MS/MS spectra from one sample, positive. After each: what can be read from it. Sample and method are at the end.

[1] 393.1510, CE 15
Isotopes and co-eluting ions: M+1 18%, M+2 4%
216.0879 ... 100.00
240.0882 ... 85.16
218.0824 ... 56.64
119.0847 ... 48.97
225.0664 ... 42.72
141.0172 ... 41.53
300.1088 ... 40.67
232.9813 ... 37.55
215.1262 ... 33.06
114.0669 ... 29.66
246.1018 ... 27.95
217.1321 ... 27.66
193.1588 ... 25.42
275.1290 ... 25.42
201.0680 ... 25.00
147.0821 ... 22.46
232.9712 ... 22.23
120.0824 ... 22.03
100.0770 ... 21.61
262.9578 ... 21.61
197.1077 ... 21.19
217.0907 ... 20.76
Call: [M+H]+ of C16H20N6O6; best candidate, uncertain: COC(=O)NC(C(=O)OC)C(O)Cc1c(C)nc2n(C)c3nc[nH]c3c(=O)n12. A better scan would help confirm this. Confidence 0.61. Retention 131 s.
Fragment ions: m/z 100.0770 C5H10NO+; m/z 114.0669 C4H8N3O+; m/z 119.0847 C9H11+; m/z 197.1077 C13H13N2+; m/z 218.0824 C12H12NO3+; m/z 225.0664 C13H9N2O2+; m/z 300.1088 C14H14N5O3+ (loss of C2H7NO3)
Possible structures for C16H20N6O6 [M+H]+ (probability): COC(=O)NC(C(=O)OC)C(O)Cc1c(C)nc2n(C)c3nc[nH]c3c(=O)n12, p=0.61; something else, p=0.39

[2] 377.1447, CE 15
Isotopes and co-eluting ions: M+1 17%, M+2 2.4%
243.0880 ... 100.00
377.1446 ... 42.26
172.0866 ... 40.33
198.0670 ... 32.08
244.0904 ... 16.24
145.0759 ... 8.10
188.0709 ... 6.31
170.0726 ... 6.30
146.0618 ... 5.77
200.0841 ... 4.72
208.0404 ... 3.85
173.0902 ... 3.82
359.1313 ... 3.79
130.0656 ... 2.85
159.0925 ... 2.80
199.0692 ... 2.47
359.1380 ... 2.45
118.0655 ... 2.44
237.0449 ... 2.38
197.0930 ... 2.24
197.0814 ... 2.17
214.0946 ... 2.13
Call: Likely Riboflavin, Cc1cc2nc3c(=O)[nH]c(=O)nc-3n(CC(O)C(O)C(O)CO)c2cc1C (C17H20N4O6, [M+H]+). Confidence 0.88. Retention 133 s.
Fragment ions: m/z 145.0759 C9H9N2+; m/z 172.0866 C10H10N3+; m/z 188.0709 C11H10NO2+; m/z 198.0670 C11H8N3O+; m/z 377.1446 C17H21N4O6+ precursor
Possible structures for C17H20N4O6 [M+H]+ (probability): Riboflavin, Cc1cc2nc3c(=O)[nH]c(=O)nc-3n(CC(O)C(O)C(O)CO)c2cc1C, p=0.88; something else, p=0.12

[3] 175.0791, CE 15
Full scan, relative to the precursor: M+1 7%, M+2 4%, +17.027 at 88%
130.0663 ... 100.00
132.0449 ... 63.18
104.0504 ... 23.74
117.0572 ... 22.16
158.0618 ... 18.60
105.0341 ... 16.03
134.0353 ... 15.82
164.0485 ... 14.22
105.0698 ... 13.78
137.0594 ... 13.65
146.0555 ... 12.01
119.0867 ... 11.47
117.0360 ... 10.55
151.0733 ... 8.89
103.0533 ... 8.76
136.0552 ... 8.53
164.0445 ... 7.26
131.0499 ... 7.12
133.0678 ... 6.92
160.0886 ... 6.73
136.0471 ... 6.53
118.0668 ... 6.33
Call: No formula scored well. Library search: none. Retention 136 s.

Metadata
Mass spectrometer: Waters SYNAPT G2-S
